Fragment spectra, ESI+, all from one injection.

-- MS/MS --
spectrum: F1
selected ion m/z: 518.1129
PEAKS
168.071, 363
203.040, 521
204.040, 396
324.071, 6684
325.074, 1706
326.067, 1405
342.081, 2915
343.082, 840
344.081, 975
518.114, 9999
Neutral losses: C6H8O6 to 342.081. Tentatively 1-hydroxymidazolam beta-glucuronide, O=C(O)C1OC(OCc2ncc3n2-c2ccc(Cl)cc2C(c2ccccc2F)=NC3)C(O)C(O)C1O or a related isomer (C24H21ClFN3O7, [M+H]+). tR 170 s.
Structure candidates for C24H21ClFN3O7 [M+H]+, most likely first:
  1-hydroxymidazolam beta-glucuronide, O=C(O)C1OC(OCc2ncc3n2-c2ccc(Cl)cc2C(c2ccccc2F)=NC3)C(O)C(O)C1O, p=65%
  4-hydroxymidazolam beta-glucuronide, Cc1ncc2n1-c1ccc(Cl)cc1C(c1ccccc1F)=NC2OC1OC(C(=O)O)C(O)C(O)C1O, p=5%
  not listed, p=30%

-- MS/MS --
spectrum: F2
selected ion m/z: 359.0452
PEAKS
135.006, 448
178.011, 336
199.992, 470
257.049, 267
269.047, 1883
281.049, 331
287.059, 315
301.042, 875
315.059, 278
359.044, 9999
No confident match or formula. tR 17 s.

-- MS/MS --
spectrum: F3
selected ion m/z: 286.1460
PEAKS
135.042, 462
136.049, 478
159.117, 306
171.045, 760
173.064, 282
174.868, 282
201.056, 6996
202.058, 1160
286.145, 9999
Composition C17H20NO3+; not identified further. A better scan would help confirm this. tR 236 s.

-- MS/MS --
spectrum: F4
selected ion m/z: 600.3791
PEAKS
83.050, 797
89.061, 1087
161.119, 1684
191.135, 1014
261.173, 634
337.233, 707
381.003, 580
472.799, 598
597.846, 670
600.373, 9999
By mass alone: 89.061 C4H9O2+. Possible markers: 89.061 (polyethylene glycol unit). tR 246 s.

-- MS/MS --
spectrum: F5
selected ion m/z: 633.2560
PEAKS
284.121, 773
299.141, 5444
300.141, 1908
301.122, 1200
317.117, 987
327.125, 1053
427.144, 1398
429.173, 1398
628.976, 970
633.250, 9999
Best ion formula, uncertain: C33H37N4O9+. This spectrum alone may not be enough to confirm it. tR 222 s.

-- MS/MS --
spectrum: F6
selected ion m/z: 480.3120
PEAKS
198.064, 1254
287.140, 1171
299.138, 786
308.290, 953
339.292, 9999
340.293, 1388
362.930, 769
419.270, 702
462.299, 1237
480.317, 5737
Neutral losses: H2O to 462.299, C2H8NO4P to 339.292. tR 265 s.

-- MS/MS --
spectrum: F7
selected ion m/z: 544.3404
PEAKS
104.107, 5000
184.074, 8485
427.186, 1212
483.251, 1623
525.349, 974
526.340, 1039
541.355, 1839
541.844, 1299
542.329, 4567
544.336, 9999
A weak lead: LPC 20:4, C28H50NO7P, [M+H]+. tR 255 s.

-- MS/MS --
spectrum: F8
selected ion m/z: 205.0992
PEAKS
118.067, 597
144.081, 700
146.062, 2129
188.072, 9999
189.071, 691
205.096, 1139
Neutral losses: NH3 to 188.072. Peaks explained: 188.072 C11H10NO2+, 146.062 C9H8NO+, 144.081 C10H10N+, 118.067 C8H8N+. [M+H]+ of C11H12N2O2, probably Tryptophan, NC(Cc1c[nH]c2ccccc12)C(=O)O. tR 74 s.
Structure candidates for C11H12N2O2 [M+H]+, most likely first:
  Tryptophan, NC(Cc1c[nH]c2ccccc12)C(=O)O, p=83%
  not listed, p=17%

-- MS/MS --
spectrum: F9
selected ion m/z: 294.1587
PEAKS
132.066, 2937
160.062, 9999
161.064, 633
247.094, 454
Fragment formulas: 160.062 C6H10NO4+, 132.066 C5H10NO3+. C12H24NO7+; most likely C12H23NO7 as [M+H]+. No structure assigned. tR 36 s.

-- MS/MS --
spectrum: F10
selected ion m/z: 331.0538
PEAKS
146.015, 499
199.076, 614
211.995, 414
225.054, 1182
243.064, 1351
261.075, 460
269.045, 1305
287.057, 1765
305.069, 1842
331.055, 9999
Composition C10H16KN2O8+; not identified further. This ion alone may not settle the call. tR 18 s.

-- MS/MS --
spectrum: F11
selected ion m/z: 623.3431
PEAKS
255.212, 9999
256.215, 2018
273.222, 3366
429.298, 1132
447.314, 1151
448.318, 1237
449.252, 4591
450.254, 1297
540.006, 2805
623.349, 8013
Neutral losses: C6H8O6 to 447.314. Main product ions: 449.252 C25H37O7+, 447.314 C27H43O5+, 273.222 C19H29O+, 255.212 C19H27+. C33H51O11+; most likely C33H50O11 as [M+H]+. No structure assigned. Class: Steroids and steroid derivatives. tR 239 s.
Structure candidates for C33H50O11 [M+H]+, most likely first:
  CC1C2C(CC3C4CCC5CC(OC6OC(C(=O)O)C(O)C(O)C6O)CCC5(C)C4CCC32C)OC12CCC(C(=O)O)CO2 (in silico), p=12%
  not listed, p=88%

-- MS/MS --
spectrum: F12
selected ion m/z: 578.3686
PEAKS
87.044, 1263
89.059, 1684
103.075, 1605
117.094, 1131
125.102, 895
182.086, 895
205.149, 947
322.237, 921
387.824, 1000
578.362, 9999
By mass alone: 89.059 C4H9O2+, 87.044 C4H7O2+. Possible markers: 89.059 (polyethylene glycol unit). tR 248 s.

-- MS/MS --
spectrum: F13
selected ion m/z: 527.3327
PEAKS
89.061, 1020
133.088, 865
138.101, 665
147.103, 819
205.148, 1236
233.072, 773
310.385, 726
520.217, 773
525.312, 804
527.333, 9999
By mass alone: 89.061 C4H9O2+. Possible markers: 89.061 (polyethylene glycol unit). tR 239 s.

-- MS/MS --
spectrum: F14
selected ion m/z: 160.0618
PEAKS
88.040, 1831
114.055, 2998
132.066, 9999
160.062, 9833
Neutral losses: CO to 132.066. Assigned ions: 132.066 C5H10NO3+, 114.055 C5H8NO2+, 88.040 C3H6NO2+. C6H10NO4+; most likely C6H9NO4 as [M+H]+. No structure assigned. tR 23 s.
Structure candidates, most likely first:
  2-(2-oxomorpholin-4-yl)acetic acid, O=C(O)CN1CCOC(=O)C1 as [M+H]+, p=11%
  N-(2-hydroxyethyl)iminodiacetic acid, O=C(O)CN(CCO)CC(=O)O as [M+H-H2O]+, p=7%
  not listed, p=82%

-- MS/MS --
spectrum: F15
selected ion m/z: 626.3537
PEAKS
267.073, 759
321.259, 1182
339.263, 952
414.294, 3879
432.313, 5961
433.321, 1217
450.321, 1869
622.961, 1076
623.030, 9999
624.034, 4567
Neutral losses: C6H8O6 to 450.321. Best ion formula, uncertain: C32H52NO11+. Much of the strong signal is not assigned to this ion. tR 209 s.

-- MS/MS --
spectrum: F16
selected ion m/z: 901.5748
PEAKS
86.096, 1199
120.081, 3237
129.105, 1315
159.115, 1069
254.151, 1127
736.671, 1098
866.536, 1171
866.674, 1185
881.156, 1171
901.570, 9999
Neutral losses: H2O + NH3 to 866.536. By mass alone: 86.096 C5H12N+. Possible markers: 86.096 (leucine or isoleucine immonium). tR 216 s.

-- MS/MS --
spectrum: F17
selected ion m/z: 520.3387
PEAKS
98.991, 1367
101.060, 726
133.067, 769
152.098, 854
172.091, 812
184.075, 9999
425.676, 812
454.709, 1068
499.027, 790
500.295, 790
A weak lead: LPC 18:2, C26H50NO7P, [M+H]+. tR 252 s.

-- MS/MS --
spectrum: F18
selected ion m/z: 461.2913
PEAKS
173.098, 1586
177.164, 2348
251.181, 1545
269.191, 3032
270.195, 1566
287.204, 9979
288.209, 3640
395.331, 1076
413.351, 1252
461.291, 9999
Peaks explained: 269.191 C19H25O+, 251.181 C19H23+, 177.164 C13H21+. Best ion formula, uncertain: C27H41O6+. tR 244 s.

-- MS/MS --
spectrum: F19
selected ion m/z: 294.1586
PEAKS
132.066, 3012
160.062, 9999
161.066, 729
Fragment formulas: 160.062 C6H10NO4+, 132.066 C5H10NO3+. C12H24NO7+; most likely C12H23NO7 as [M+H]+. No structure assigned. Class: Carboxylic acids and derivatives. tR 38 s.

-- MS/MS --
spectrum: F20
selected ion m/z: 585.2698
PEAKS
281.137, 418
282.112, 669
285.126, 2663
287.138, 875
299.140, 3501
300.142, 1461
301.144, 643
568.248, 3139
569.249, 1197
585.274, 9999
Best ion formula, uncertain: C33H37N4O6+. Class: Tetrapyrroles and derivatives. tR 175 s.

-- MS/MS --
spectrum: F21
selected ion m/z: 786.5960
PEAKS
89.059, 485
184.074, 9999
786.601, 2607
Best ion formula, uncertain: C44H85NO8P+. Class: Glycerophospholipids. tR 287 s.

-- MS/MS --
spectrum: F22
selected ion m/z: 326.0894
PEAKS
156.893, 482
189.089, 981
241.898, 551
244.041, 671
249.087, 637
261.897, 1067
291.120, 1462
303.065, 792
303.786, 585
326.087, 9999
Best ion formula, uncertain: C18H14ClFN3+. A better scan would help confirm this. tR 184 s.

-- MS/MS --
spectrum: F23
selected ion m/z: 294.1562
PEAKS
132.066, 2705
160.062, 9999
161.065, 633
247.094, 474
Main product ions: 160.062 C6H10NO4+, 132.066 C5H10NO3+. C12H24NO7+; most likely C12H23NO7 as [M+H]+. No structure assigned. Class: Carboxylic acids and derivatives. tR 35 s.

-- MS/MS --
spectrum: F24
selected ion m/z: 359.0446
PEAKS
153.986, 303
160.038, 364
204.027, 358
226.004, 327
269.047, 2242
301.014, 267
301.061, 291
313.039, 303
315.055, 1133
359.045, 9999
Neutral losses: CO2 to 315.055, CH2O2 to 313.039. Candidate ion formulas, none certain: C14H16ClN2O5S+ (score 0.15, explains 84%). tR 17 s.

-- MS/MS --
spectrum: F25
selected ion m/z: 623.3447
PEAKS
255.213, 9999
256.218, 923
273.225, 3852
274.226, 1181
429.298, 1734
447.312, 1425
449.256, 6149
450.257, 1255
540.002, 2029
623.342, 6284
Neutral losses: C6H8O6 to 447.312. Fragments: 449.256 C25H37O7+, 429.298 C27H41O4+, 255.213 C19H27+. C33H51O11+; most likely C33H50O11 as [M+H]+. No structure assigned. Class: Steroids and steroid derivatives. tR 238 s.
Structure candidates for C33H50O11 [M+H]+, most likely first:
  CC1C2C(CC3C4CCC5CC(OC6OC(C(=O)O)C(O)C(O)C6O)CCC5(C)C4CCC32C)OC12CCC(C(=O)O)CO2 (in silico), p=12%
  not listed, p=88%

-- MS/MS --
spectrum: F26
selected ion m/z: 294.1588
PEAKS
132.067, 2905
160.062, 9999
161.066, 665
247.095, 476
Fragment formulas: 160.062 C6H10NO4+, 132.067 C5H10NO3+. C12H24NO7+; most likely C12H23NO7 as [M+H]+. No structure assigned. Class: Carboxylic acids and derivatives. tR 36 s.

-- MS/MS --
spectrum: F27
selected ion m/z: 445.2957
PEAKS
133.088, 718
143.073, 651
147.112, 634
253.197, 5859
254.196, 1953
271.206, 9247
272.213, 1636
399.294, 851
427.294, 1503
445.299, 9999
Main product ions: 399.294 C26H39O3+, 271.206 C19H27O+, 253.197 C19H25+. Best ion formula, uncertain: C27H41O5+. tR 263 s.

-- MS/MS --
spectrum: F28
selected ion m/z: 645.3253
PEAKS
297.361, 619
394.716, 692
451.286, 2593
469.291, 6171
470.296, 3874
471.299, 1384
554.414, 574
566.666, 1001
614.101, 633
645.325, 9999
Neutral losses: C6H8O6 to 469.291. Best ion formula, uncertain: C33H50NaO11+. tR 238 s.

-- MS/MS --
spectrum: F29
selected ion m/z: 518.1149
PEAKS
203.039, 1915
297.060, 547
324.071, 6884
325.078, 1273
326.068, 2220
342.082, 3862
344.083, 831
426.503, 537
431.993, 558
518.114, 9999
Neutral losses: C6H8O6 to 342.082. Tentatively 1-hydroxymidazolam beta-glucuronide, O=C(O)C1OC(OCc2ncc3n2-c2ccc(Cl)cc2C(c2ccccc2F)=NC3)C(O)C(O)C1O or a related isomer (C24H21ClFN3O7, [M+H]+). Class: Benzodiazepines. tR 169 s.
Structure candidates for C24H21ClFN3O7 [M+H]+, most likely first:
  1-hydroxymidazolam beta-glucuronide, O=C(O)C1OC(OCc2ncc3n2-c2ccc(Cl)cc2C(c2ccccc2F)=NC3)C(O)C(O)C1O, p=62%
  4-hydroxymidazolam beta-glucuronide, Cc1ncc2n1-c1ccc(Cl)cc1C(c1ccccc1F)=NC2OC1OC(C(=O)O)C(O)C(O)C1O, p=5%
  not listed, p=33%

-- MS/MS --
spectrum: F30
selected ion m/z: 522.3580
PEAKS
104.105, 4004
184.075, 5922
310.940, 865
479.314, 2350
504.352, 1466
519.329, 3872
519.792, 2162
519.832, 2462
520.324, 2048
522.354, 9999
Best ion formula, uncertain: C26H53NO7P+. tR 269 s.

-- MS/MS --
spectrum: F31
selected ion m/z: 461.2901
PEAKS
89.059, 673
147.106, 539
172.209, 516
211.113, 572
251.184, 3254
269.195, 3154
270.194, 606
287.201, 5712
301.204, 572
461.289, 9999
Fragments: 287.201 C19H27O2+, 251.184 C12H27O5+. Best ion formula, uncertain: C27H41O6+. tR 243 s.

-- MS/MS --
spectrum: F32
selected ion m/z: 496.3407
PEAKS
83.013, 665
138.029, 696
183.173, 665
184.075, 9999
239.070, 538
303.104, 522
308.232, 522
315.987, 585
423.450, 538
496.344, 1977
Best ion formula, uncertain: C24H51NO7P+. tR 259 s.

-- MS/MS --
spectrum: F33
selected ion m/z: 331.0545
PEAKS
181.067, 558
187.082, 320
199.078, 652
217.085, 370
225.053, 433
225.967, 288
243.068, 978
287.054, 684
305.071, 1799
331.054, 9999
Composition C10H16KN2O8+; not identified further. This ion alone may not settle the call. tR 20 s.

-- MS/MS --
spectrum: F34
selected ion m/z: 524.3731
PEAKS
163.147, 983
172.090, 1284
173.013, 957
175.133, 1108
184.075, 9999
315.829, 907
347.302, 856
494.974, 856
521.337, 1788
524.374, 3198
Main product ions: 175.133 C9H19O3+, 163.147 C12H19+. Best ion formula, uncertain: C26H55NO7P+. Class: Glycerophospholipids. tR 280 s.

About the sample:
Organism or sample type: Homo sapiens
MS platform: maXis
Study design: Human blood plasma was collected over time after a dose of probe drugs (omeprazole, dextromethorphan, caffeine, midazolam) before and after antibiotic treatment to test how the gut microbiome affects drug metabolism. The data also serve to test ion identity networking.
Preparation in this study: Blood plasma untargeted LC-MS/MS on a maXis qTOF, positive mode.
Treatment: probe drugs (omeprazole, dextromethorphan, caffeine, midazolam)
Clinical group: before antibiotics
Time: 030 min after dosing
Material: blood plasma
Method: LC-MS/MS positive mode maXis
Title: INN - Drug Metabolism Blood
